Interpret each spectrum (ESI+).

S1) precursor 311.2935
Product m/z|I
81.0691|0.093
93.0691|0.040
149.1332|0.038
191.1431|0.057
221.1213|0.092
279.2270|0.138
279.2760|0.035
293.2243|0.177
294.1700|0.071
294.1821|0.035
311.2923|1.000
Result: Small ions: 93.0691 C7H9+, 81.0691 C6H9+. No confident formula. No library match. Eluted at 186 s.

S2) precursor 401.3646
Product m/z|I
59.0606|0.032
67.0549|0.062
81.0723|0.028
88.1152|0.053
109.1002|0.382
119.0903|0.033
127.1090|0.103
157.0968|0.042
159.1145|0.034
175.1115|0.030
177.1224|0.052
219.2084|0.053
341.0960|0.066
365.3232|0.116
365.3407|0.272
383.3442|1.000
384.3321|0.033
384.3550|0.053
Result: Small ions: 109.1002 C8H13+, 67.0549 C5H7+. No confident formula. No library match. Eluted at 220 s.

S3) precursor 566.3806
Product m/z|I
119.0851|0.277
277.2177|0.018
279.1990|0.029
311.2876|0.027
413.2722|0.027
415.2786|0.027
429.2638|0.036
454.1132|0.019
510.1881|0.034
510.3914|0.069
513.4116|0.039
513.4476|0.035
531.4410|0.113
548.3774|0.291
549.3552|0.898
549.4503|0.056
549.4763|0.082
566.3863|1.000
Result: Mass differences fit NH3 to 549.3552. Small ions: 119.0851 C9H11+. No confident formula. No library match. Eluted at 212 s.

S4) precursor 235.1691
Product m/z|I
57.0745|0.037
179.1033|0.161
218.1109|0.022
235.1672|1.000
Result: Best ion formula, uncertain: C15H23O2+. A better scan would help confirm this. Eluted at 209 s.

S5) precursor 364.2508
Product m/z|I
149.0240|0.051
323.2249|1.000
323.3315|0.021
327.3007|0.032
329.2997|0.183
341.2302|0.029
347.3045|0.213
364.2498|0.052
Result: Tentative formulas, best first: C18H38NO4S+ (score 0.17, explains 38%). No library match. Eluted at 196 s.

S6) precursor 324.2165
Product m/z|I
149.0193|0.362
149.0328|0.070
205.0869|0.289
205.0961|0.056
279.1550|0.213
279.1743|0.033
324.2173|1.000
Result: Best ion formula, uncertain: C18H30NO4+. A better scan would help confirm this. Eluted at 181 s.

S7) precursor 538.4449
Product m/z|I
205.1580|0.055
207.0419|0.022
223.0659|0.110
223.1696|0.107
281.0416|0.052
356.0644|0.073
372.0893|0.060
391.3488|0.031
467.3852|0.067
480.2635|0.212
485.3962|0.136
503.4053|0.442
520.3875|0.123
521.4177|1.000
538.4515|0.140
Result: Mass differences fit NH3 to 521.4177, H2O + NH3 to 503.4053. Tentative formulas, best first: C30H61NNaO5+ (score 0.11, explains 60%). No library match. Eluted at 182 s.

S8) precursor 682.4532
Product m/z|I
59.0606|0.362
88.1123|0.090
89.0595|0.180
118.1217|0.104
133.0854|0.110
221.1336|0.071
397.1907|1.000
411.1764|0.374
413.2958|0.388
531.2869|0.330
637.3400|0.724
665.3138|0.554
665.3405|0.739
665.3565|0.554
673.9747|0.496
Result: Small ions: 118.1217 C6H16NO+, 89.0595 C4H9O2+, 88.1123 C5H14N+, 59.0606 C2H7N2+. Possible markers: 89.0595 (polyethylene glycol unit). No confident formula. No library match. Eluted at 208 s.

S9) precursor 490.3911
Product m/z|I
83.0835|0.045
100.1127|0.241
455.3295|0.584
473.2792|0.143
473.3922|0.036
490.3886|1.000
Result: Best ion formula, uncertain: C30H52NO4+. Eluted at 210 s.

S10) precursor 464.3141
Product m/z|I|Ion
74.0979|0.302|
165.0925|0.039|
181.0284|0.070|
223.1617|0.022|
342.0212|0.022|
382.2914|0.021|
404.3343|0.030|
423.3239|0.211|
429.0965|0.042|
429.3374|0.021|
429.3741|0.031|
446.4004|0.036|
447.0942|0.031|
447.1746|0.029|
447.2867|1.000|C23H44O6P+
447.3848|0.035|
464.3130|0.458|C23H47NO6P+ (precursor)
Result: Best ion formula, uncertain: C23H47NO6P+. This spectrum alone may not be enough to confirm it. Eluted at 223 s.

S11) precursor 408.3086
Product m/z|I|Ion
81.0185|0.101|CH5O4+
149.0225|0.443|C8H5O3+
164.1008|0.083|
206.1549|0.057|C13H20NO+
220.1640|0.076|
221.1742|0.694|C11H25O4+
222.1856|0.068|C14H24NO+
248.1650|0.110|C15H22NO2+
249.1748|0.070|
249.2047|0.057|C13H29O4+
250.1764|0.707|
266.1735|0.270|C15H24NO3+
307.2400|0.060|C23H31+
307.2552|0.073|
362.3061|0.291|C23H40NO2+
367.2799|0.121|
391.2833|0.385|C24H39O4+
408.3088|1.000|C24H42NO4+ (precursor)
Result: Best ion formula, uncertain: C24H42NO4+. A better scan would help confirm this. Eluted at 195 s.

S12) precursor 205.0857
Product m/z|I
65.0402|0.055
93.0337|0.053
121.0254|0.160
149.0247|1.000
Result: Best ion formula, uncertain: C12H13O3+. This spectrum alone may not be enough to confirm it. Eluted at 183 s.

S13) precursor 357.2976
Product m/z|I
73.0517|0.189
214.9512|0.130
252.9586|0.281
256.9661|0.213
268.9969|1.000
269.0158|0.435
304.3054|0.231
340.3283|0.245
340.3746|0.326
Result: Best ion formula, uncertain: C21H41O4+. A better scan would help confirm this. Eluted at 181 s.

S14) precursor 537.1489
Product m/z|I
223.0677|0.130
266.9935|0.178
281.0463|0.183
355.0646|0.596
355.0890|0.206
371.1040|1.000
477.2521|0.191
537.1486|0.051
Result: Likely siloxane background ion. Eluted at 182 s.

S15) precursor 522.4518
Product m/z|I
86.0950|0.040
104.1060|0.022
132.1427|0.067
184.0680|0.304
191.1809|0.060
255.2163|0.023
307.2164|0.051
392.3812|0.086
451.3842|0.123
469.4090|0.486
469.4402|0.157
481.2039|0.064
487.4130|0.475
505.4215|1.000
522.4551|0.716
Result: Mass differences fit H2O + NH3 to 487.4130. Tentative formulas, best first: C32H60NO4+ (score 0.81, explains 46%). If right, neutral C32H56O4, [M+NH4]+. If C32H60NO4+: main product ions: 505.4215 C32H57O4+, 487.4130 C32H55O3+. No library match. Eluted at 181 s.

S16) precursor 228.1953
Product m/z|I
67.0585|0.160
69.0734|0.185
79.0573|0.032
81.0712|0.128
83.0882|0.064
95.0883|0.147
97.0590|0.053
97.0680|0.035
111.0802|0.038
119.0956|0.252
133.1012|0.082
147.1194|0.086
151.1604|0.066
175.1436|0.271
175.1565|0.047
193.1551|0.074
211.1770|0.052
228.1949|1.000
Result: Ion C13H26NO2+, likely [M+H]+ of C13H25NO2; structure open. Eluted at 183 s.

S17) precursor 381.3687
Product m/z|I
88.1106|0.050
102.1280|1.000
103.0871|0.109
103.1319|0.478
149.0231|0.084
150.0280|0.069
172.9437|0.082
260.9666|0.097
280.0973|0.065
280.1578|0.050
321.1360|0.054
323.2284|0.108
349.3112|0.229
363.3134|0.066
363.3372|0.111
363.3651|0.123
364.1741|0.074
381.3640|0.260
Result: Small ions: 103.0871 C4H11N2O+, 102.1280 C6H16N+. No confident formula. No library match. Eluted at 202 s.

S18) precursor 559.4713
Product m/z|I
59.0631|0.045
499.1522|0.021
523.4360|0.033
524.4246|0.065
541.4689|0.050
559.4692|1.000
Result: Best ion formula, uncertain: C36H63O4+. Another ion of the same compound would help confirm this. Eluted at 189 s.

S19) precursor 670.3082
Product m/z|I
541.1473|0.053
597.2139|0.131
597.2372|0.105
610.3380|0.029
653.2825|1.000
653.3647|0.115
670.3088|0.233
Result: Mass differences fit NH3 to 653.2825. Tentative formulas, best first: C32H48NO14+ (score 0.46, explains 59%). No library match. Eluted at 226 s.

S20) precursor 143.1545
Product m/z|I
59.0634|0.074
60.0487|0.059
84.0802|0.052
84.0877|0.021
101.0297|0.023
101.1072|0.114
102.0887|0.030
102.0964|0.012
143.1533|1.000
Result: Ion C8H19N2+, likely [M+H]+ of C8H18N2; structure open. Eluted at 180 s.

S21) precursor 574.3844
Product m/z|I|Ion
104.1067|0.027|C5H14NO+
121.0291|0.007|
146.9821|0.014|C2H5NaO4P+
149.0234|0.213|C8H5O3+
205.0849|0.120|C12H13O3+
277.2260|0.008|
279.1586|0.331|C16H23O4+
296.1881|0.009|
369.3349|0.008|
400.9743|0.007|
515.3116|0.296|C25H49NaO7P+
539.4529|0.015|
557.4245|0.015|
557.4569|0.040|
572.5445|0.008|
574.3837|1.000|C28H58NNaO7P+ (precursor)
Result: Ion C28H58NNaO7P+, likely [M+Na]+ of C28H58NO7P; structure open. Class: Glycerophospholipids. Eluted at 197 s.

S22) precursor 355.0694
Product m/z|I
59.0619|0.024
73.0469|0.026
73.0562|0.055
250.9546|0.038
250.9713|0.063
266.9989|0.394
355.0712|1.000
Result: Likely siloxane background ion. Eluted at 181 s.

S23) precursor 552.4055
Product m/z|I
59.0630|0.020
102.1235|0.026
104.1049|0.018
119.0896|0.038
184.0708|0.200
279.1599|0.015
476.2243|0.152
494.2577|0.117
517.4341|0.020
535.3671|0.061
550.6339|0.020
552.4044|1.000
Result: Best ion formula, uncertain: C28H59NO7P+. A better scan would help confirm this. Eluted at 189 s.

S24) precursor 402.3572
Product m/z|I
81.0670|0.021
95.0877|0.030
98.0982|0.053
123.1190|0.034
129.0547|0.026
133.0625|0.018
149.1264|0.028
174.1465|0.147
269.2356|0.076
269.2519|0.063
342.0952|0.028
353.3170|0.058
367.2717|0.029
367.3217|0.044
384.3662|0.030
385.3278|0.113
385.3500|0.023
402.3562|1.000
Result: Best ion formula, uncertain: C23H48NO4+. Eluted at 189 s.

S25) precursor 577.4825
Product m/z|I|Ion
119.0825|0.023|
119.0895|0.023|
149.1266|0.026|
391.3529|0.085|
405.3902|0.043|
413.2571|0.044|
415.3599|0.044|
517.2692|0.065|
517.3479|0.049|
532.2532|0.049|
532.2956|0.049|
541.4712|0.116|
559.4692|0.829|C36H63O4+
559.5012|0.099|
560.4798|0.068|
577.4805|1.000|C36H65O5+ (precursor)
Result: Best ion formula, uncertain: C36H65O5+. Eluted at 185 s.
Candidates for C36H64O5 [M+H]+, with the chance of each: CC1CC(C)(C)C2CCC3(C)C(CCC4C5(C)CCC(C(C)C(O)CC(O)C(O)C(O)CO)C5CCC43C)C2(C)C1, p=13% | not listed, p=87%

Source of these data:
Run details: method: positive mode QTOF; run type: pooled QC
Project: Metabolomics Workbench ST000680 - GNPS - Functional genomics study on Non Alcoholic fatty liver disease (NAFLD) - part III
Keywords: Metabolomics Workbench, ST000680, MS analysis
